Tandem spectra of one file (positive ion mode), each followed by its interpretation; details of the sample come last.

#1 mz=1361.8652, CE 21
1361.8636 100 precursor
996.7313 3 C54H103NNaO13+
1158.7832 1 C60H113NNaO18+
Identity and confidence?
Likely formula C68H126N2O23 ([M+Na]+, ion C68H126N2NaO23+). Confidence 0.85. Elutes at 7.9 min.
Candidates for C68H126N2O23 [M+Na]+, with the chance of each: 0.05 iGb4Cer d18:1/24:0, CCCCCCCCCCCCCC=CC(O)C(COC1OC(CO)C(OC2OC(CO)C(O)C(OC3OC(CO)C(O)C(OC4OC(CO)C(O)C(O)C4NC(C)=O)C3O)C2O)C(O)C1O)NC(=O)CCCCCCCCCCCCCCCCCCCCCCC; 0.05 Gb4Cer d18:1/24:0, CCCCCCCCCCCCCC=CC(O)C(COC1OC(CO)C(OC2OC(CO)C(OC3OC(CO)C(O)C(OC4OC(CO)C(O)C(O)C4NC(C)=O)C3O)C(O)C2O)C(O)C1O)NC(=O)CCCCCCCCCCCCCCCCCCCCCCC; 0.90 none of these

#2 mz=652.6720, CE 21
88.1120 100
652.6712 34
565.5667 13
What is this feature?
Candidate ion formulas, none certain: C41H86N3O2+ (score 0.75, explains 100%). Under C41H86N3O2+: assigned ions: 565.5667 C36H73N2O2+, 88.1120 C5H14N+. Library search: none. Elutes at 7.5 min.

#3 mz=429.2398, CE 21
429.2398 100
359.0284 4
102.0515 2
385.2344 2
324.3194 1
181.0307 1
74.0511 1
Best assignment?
Likely siloxane background ion. This scan alone may not settle the call. Confidence 0.93. Elutes at 8.0 min.

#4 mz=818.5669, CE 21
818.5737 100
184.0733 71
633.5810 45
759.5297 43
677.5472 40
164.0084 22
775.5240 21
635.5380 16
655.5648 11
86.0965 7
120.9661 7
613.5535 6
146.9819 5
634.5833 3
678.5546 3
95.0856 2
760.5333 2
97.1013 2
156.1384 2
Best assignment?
Losses from the precursor: C2H8NO4P to 677.5472. No confident formula. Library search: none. The spectrum may be mixed. Elutes at 8.0 min.

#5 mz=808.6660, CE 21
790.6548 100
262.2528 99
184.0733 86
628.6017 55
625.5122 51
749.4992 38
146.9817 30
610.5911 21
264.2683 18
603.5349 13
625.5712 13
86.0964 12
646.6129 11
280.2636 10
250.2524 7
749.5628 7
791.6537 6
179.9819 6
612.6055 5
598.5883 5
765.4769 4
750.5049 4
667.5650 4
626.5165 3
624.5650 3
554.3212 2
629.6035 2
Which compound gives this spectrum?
Losses from the precursor: H2O to 790.6548, C6H10O5 to 646.6129, C6H12O6 to 628.6017. No confident formula. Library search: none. Elutes at 7.9 min.

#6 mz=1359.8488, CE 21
1359.8480 100 precursor
994.7144 3 C54H101NNaO13+
1156.7676 1 C60H111NNaO18+
Annotation?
Likely formula C68H124N2O23 ([M+Na]+, ion C68H124N2NaO23+). Confidence 0.72. Elutes at 7.5 min.

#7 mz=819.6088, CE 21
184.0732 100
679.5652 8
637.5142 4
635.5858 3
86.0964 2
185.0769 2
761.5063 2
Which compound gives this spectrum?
Probably PC O-40:7, C48H84NO7P, as [M+H]+. The selected precursor is its M+1 isotope peak. Confidence 0.79. Elutes at 7.7 min.

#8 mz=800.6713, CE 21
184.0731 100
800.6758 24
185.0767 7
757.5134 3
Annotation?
Lipid SM 41:2;O2 (C46H91N2O6P, [M+H]+); chains and positions are not fixed. The selected precursor is its M+1 isotope peak. Confidence 0.93. The spectrum may be mixed. Elutes at 8.1 min.

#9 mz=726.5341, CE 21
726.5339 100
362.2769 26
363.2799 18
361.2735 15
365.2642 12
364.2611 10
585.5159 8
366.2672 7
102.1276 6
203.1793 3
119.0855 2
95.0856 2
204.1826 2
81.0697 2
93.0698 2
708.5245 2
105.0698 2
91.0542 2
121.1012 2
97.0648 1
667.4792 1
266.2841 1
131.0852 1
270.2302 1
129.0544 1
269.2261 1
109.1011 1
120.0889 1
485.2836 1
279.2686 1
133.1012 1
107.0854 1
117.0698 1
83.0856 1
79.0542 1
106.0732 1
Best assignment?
Best ion formula, uncertain: C41H75NO7P+. The selected precursor is its M+2 isotope peak. Elutes at 7.4 min.

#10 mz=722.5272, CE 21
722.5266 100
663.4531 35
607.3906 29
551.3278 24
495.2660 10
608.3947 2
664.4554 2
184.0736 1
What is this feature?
Losses from the precursor: C3H9N to 663.4531. Candidate ion formulas, none certain: C45H73NO4P+ (score 0.25, explains 78%). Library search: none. Elutes at 7.5 min.

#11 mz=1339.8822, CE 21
632.6335 100
264.2684 92 C18H34N+
1136.8033 81 C60H114NO18+
1339.8817 61 precursor
1321.8682 43 C68H125N2O22+ (H2O lost)
1118.7898 41
614.6230 23
956.7413 18 C54H102NO12+
633.6370 15
794.6860 14
186.0761 13 C8H12NO4+
650.6424 12
690.2449 9
282.2789 9 C18H36NO+
1137.8141 9
974.7496 8 C54H104NO13+
602.6223 6
252.2678 5 C17H34N+
1119.7931 5
1322.8752 5
265.2724 5
368.3888 4 C24H50NO+
634.6780 3
707.4380 3
1049.4430 3
166.9058 3
Best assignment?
Ion formula C68H127N2O23+; adduct and structure open. Class: Sphingolipids. Confidence 0.97. Elutes at 7.9 min.

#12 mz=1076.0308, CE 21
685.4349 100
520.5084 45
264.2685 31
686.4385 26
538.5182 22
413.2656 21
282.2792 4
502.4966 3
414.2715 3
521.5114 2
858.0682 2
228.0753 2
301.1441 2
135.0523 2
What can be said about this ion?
Ion formula C68H135N2O6+; adduct and structure open. This ion alone may not settle the call. Much of the strong signal is not assigned to this ion. Elutes at 7.4 min.

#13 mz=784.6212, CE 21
184.0732 100 C5H15NO4P+
643.5648 15 C42H75O4+ (C3H12NO3P lost)
725.4938 5
207.9978 4
601.5120 3
146.9817 3
164.0081 3
502.2847 3
752.5477 2
459.2448 2
86.0966 2
530.3163 2
What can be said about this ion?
Best ion formula, uncertain: C45H87NO7P+. This ion alone may not settle the call. Confidence 0.51. Elutes at 8.1 min.

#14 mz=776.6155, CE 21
184.0733 100 C5H15NO4P+
733.5132 69
164.0083 25
635.5363 24 C36H76O6P+ (C7H11NO2 lost)
120.9661 8
613.5536 6 C41H73O3+ (C2H14NO5P lost)
465.2379 6
522.3511 5
185.0758 4
734.5123 4
591.5281 4
307.2981 4
145.9972 3
653.5440 3
186.0769 2
121.1009 2
636.5358 2
95.0853 2
What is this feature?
Lipid PC 35:0 (C43H86NO8P, [M+H]+); chains and positions are not fixed. This scan alone may not settle the call. Confidence 0.91. The spectrum may be mixed. Elutes at 8.1 min.

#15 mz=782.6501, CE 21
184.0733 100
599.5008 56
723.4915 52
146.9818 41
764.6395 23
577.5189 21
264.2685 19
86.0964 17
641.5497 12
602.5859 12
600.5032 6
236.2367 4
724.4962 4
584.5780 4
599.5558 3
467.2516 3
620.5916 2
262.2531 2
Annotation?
No confident formula. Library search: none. The spectrum may be mixed. Elutes at 7.8 min.

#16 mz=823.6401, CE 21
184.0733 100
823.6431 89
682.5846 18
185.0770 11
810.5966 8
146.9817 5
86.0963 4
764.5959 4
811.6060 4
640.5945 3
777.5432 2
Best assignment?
Lipid PC O-40:5 (C48H88NO7P, [M+H]+); chains and positions are not fixed. The selected precursor is its M+1 isotope peak. Confidence 0.93. Elutes at 8.1 min.

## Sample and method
Sample origin: Homo sapiens; human cytomegalovirus
MS platform: Thermo Orbitrap Exploris 240
Treatment: HCMV infection with vehicle (water)
Material: cultured primary fibroblast cells
Time: 72 hours post infection
Strain: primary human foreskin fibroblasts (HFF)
Method: positive mode, reversed phase C18
Sample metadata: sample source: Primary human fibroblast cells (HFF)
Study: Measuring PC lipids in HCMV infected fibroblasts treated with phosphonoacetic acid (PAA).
